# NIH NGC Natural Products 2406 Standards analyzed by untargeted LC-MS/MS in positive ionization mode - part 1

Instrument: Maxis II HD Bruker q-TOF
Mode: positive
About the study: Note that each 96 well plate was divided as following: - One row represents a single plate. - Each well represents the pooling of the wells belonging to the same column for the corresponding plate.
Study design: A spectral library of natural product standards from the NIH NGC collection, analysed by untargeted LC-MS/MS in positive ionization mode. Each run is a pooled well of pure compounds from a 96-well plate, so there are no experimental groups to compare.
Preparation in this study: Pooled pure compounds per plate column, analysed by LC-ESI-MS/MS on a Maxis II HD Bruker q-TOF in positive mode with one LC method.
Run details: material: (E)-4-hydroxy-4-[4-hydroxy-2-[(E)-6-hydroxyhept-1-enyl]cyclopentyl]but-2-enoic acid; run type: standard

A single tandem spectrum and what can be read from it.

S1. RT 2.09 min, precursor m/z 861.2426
strong (>30%): 331.081 [C17H15O7+]
medium (5-30%): 316.057 332.085 493.131 [C23H25O12+]
weak (<5%): 494.141 655.195
Interpretation: Best ion formula, uncertain: C40H45O21+. Confidence 0.57.
